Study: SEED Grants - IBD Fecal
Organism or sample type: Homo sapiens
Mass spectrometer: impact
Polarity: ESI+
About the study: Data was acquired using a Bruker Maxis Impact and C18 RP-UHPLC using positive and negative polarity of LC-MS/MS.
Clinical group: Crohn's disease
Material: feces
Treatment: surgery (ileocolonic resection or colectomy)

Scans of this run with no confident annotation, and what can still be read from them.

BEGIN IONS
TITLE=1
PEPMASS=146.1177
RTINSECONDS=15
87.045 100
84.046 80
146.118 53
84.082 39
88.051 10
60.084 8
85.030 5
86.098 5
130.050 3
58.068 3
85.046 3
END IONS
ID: Tentatively Acetylcholine, CC(=O)OCC[N+](C)(C)C (C7H16NO2, [M]+). A better scan would help confirm this.
Peaks:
84.082 C5H10N+ loss of C2H6O2
87.045 C4H7O2+ loss of C3H9N
146.118 C7H16NO2+ (precursor)
Ranked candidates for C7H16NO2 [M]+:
Acetylcholine, CC(=O)OCC[N+](C)(C)C (0.53)
Deoxycarnitine, C[N+](C)(C)CCCC(=O)O (0.09)
something else (0.38)

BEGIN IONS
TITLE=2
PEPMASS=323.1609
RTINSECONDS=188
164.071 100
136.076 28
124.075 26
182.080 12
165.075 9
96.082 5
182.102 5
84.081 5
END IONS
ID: Best ion formula, uncertain: C16H23N2O5+.
Peaks:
84.081 C5H10N+
96.082 C6H10N+
124.075 C7H10NO+ loss of C9H13NO4
136.076 C8H10NO+ loss of C8H13NO4
164.071 C9H10NO2+ loss of C7H13NO3
182.080 C9H12NO3+ loss of C7H11NO2
182.102 C6H16NO5+ loss of C10H7N

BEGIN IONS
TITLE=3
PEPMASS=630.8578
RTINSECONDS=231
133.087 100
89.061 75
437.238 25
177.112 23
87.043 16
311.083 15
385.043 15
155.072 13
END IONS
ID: Low-mass fragments fit 89.061 C4H9O2+, 87.043 C4H7O2+. No confident formula. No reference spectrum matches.

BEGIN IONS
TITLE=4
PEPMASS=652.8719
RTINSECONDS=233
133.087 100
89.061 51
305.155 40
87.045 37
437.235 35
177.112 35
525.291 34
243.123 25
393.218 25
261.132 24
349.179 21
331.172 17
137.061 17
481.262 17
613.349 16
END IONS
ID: Low-mass fragments fit 89.061 C4H9O2+, 87.045 C4H7O2+. No confident formula. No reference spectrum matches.

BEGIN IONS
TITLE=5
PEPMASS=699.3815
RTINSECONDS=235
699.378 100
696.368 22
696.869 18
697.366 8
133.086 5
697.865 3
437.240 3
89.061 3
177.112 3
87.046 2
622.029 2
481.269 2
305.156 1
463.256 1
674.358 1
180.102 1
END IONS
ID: Low-mass fragments fit 89.061 C4H9O2+, 87.046 C4H7O2+. No confident formula. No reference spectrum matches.

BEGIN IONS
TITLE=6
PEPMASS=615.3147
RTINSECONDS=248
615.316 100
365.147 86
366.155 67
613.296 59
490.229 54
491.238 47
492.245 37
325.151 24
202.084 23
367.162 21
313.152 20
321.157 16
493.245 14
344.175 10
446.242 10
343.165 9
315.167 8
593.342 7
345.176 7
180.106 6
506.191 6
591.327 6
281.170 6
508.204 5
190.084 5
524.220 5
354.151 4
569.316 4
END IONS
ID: Tentatively Urobilinogen, CCC1=C(C)C(Cc2[nH]c(Cc3[nH]c(CC4NC(=O)C(C)=C4CC)c(C)c3CCC(=O)O)c(CCC(=O)O)c2C)NC1=O (C33H44N4O6, [M+Na]+).
Peaks:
190.084 C9H13NNaO2+
490.229 C26H33N3NaO5+ loss of C7H11NO
492.245 C26H35N3NaO5+ loss of C7H9NO
615.316 C33H44N4NaO6+ (precursor)
Ranked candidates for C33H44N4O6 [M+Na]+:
Urobilinogen, CCC1=C(C)C(Cc2[nH]c(Cc3[nH]c(CC4NC(=O)C(C)=C4CC)c(C)c3CCC(=O)O)c(CCC(=O)O)c2C)NC1=O (0.61)
CCC1=C(C)C(Cc2[nH]c(Cc3[nH]c(CC4NC(=O)C(CC)=C4C)c(C)c3CCC(=O)O)c(CCC(=O)O)c2C)NC1=O (0.05)
something else (0.34)

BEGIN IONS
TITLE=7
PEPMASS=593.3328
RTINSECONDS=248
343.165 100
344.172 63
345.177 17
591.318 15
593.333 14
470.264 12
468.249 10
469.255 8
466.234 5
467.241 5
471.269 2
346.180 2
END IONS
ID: Ion C33H45N4O6+, likely [M+H]+ of C33H44N4O6; structure open.
Peaks:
343.165 C19H23N2O4+
466.234 C26H32N3O5+ loss of C7H13NO
467.241 C28H35O6+ loss of C5H10N4
468.249 C26H34N3O5+ loss of C7H11NO
469.255 C28H37O6+ loss of C5H8N4
470.264 C26H36N3O5+ loss of C7H9NO
593.333 C33H45N4O6+ (precursor)
Ranked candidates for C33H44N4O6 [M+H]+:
CCC1=C(C)C(=O)NC1CC1=NC(=Cc2[nH]c(CC3NC(=O)C(CC)C3C)c(C)c2CCC(=O)O)C(CCC(=O)O)=C1C (in silico) (0.12)
CCC=C(C)C(Cc1[nH]c(C=C2N=C(CC3NC(=O)C(C)=C3CC)C(C)=C2CCC(=O)O)c(CCC(=O)O)c1C)NC=O (0.04)
something else (0.84)

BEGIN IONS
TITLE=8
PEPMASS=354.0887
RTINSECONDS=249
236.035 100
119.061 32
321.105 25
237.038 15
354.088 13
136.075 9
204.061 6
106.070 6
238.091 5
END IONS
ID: Likely Cc1c(OCC(F)(F)F)ccnc1CSc1nc2ccccc2[nH]1 (C16H14F3N3OS, [M+H]+).
Peaks:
106.070 C4H12NS+
136.075 C8H10NO+
354.088 C16H15F3N3OS+ (precursor)
Ranked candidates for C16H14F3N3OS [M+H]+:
Cc1c(OCC(F)(F)F)ccnc1CSc1nc2ccccc2[nH]1 (0.81)
something else (0.19)

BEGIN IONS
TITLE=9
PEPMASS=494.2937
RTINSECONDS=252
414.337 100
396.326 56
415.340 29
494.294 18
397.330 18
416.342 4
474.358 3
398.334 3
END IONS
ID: Ion C27H44NO5S+, likely [M+H]+ of C27H43NO5S; structure open.
Peaks:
396.326 C27H42NO+ loss of H2O4S
414.337 C27H44NO2+ loss of SO3
494.294 C27H44NO5S+ (precursor)

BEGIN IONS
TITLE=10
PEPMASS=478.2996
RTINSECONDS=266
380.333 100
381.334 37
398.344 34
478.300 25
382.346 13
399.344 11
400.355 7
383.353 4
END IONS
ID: Best ion formula, uncertain: C27H44NO4S+. Likely class: Steroids and steroid derivatives.
Peaks:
380.333 C27H42N+ loss of H2O4S
382.346 C27H44N+ loss of O4S
398.344 C27H44NO+ loss of SO3
478.300 C27H44NO4S+ (precursor)

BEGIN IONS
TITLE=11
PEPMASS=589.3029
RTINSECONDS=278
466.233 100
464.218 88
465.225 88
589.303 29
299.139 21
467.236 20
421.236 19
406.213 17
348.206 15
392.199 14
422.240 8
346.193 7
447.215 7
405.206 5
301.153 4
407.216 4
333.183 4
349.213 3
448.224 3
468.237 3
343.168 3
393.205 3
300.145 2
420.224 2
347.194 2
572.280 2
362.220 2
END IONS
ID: Ion C33H41N4O6+, likely [M+H]+ of C33H40N4O6; structure open.
Peaks:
299.139 C17H19N2O3+
346.193 C22H24N3O+
348.206 C22H26N3O+
406.213 C24H28N3O3+ loss of C9H13NO3
447.215 C28H31O5+ loss of C5H10N4O
464.218 C26H30N3O5+ loss of C7H11NO
465.225 C28H33O6+ loss of C5H8N4
466.233 C26H32N3O5+ loss of C7H9NO
589.303 C33H41N4O6+ (precursor)
Ranked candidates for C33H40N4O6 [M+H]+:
CC=C1C(=CC2=NC(=Cc3[nH]c(CC4NC(=O)C(CC)=C4C)c(C)c3CCC(=O)O)C(CCC(=O)O)=C2C)NC(=O)C1C (in silico) (0.13)
something else (0.87)

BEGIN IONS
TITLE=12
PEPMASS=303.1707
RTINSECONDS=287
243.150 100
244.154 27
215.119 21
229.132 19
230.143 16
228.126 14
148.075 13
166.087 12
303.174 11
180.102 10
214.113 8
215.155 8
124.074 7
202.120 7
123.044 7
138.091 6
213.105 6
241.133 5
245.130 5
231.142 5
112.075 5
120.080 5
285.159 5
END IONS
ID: [M+H]+ of C17H22N2O3; a weak lead is CCC1=C(C)C(=O)NC1=Cc1[nH]c(C)c(CCC(=O)O)c1C or something close to it.
Peaks:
112.075 C6H10NO+ loss of C11H13NO2
120.080 C8H10N+ loss of C9H13NO3
123.044 C7H7O2+ loss of C10H16N2O
138.091 C8H12NO+ loss of C9H11NO2
148.075 C9H10NO+ loss of C8H13NO2
166.087 C9H12NO2+ loss of C8H11NO
180.102 C10H14NO2+ loss of C7H9NO
215.119 C13H15N2O+ loss of C4H8O2
215.155 C14H19N2+ loss of C3H4O3
241.133 C15H17N2O+ loss of C2H6O2
243.150 C15H19N2O+ loss of C2H4O2
245.130 C14H17N2O2+ loss of C3H6O
285.159 C17H21N2O2+ loss of H2O
303.174 C17H23N2O3+ (precursor)
Ranked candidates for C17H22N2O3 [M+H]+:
CCC1=C(C)C(=O)NC1=Cc1[nH]c(C)c(CCC(=O)O)c1C (0.20)
CCC1=C(CC)C(=Cc2[nH]cc(CCC(=O)O)c2C)NC1=O (0.04)
CCC1=C(C)C(=O)NC1=Cc1cc(C)c(CCCC(=O)O)[nH]1 (0.03)
something else (0.73)

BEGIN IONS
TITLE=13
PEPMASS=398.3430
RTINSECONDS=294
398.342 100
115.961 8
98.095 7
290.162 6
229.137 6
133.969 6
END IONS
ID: The ion is C27H44NO+. A better scan would help confirm this.

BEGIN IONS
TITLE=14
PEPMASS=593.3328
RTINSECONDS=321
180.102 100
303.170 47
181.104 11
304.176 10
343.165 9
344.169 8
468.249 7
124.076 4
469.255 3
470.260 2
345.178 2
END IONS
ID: Tentatively Urobilinogen, CCC1=C(C)C(Cc2[nH]c(Cc3[nH]c(CC4NC(=O)C(C)=C4CC)c(C)c3CCC(=O)O)c(CCC(=O)O)c2C)NC1=O (C33H44N4O6, [M+H]+).
Peaks:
124.076 C7H10NO+
180.102 C10H14NO2+
303.170 C17H23N2O3+
343.165 C19H23N2O4+
468.249 C26H34N3O5+ loss of C7H11NO
Ranked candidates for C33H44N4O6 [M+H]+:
Urobilinogen, CCC1=C(C)C(Cc2[nH]c(Cc3[nH]c(CC4NC(=O)C(C)=C4CC)c(C)c3CCC(=O)O)c(CCC(=O)O)c2C)NC1=O (0.65)
CCC1=C(C)C(Cc2[nH]c(Cc3[nH]c(CC4NC(=O)C(CC)=C4C)c(C)c3CCC(=O)O)c(CCC(=O)O)c2C)NC1=O (0.06)
something else (0.29)

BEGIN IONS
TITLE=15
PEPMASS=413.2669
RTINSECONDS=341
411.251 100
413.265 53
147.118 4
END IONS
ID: The ion is C24H38NaO4+. A better scan would help confirm this.

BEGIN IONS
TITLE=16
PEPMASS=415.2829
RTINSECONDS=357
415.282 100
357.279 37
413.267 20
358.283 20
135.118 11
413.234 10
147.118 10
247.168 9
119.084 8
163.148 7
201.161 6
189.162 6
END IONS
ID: [M+Na]+ of C24H40O4; probably Deoxycholic acid, CC(CCC(=O)O)C1CCC2C3CCC4CC(O)CCC4(C)C3CC(O)C12C or a near isomer. Likely class: Steroids and steroid derivatives.
Peaks:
135.118 C10H15+
147.118 C11H15+
163.148 C12H19+
415.282 C24H40NaO4+ (precursor)
Ranked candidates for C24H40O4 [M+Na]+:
Deoxycholic acid, CC(CCC(=O)O)C1CCC2C3CCC4CC(O)CCC4(C)C3CC(O)C12C (0.36)
CC(CCC(=O)O)C1CCC2C3CCC4CC(O)CCC4(C)C3C(O)CC12C (0.12)
11beta,12beta-Dihydroxy-5beta-cholan-24-oic Acid, CC(CCC(=O)O)C1CCC2C3CCC4CCCCC4(C)C3C(O)C(O)C12C (0.08)
1beta,3alpha-Dihydroxy-5beta-cholan-24-oic Acid, CC(CCC(=O)O)C1CCC2C3CCC4CC(O)CC(O)C4(C)C3CCC12C (0.06)
CC(CCC(=O)O)C1CC(O)C2C3CCC4CC(O)CCC4(C)C3CCC12C (0.05)
something else (0.33)

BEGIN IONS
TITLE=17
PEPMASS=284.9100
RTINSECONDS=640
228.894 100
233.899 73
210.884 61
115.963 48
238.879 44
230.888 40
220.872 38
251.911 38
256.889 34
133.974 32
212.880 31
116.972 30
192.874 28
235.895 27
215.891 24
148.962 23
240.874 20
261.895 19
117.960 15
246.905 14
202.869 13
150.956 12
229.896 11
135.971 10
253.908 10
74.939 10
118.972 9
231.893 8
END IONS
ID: Likely inorganic or metal-containing ion.

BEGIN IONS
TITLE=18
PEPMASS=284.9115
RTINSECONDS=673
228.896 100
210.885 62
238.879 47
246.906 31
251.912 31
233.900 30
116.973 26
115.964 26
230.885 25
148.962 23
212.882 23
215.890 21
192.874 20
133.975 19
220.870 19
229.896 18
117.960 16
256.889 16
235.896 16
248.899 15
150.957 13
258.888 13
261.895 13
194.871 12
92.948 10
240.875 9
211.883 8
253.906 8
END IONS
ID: Likely inorganic or metal-containing ion.

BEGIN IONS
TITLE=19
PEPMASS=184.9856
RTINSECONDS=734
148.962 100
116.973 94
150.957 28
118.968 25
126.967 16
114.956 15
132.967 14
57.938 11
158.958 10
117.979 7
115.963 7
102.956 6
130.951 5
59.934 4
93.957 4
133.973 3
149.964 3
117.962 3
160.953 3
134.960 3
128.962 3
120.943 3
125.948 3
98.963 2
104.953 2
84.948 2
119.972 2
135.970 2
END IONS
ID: Likely inorganic or metal-containing ion.
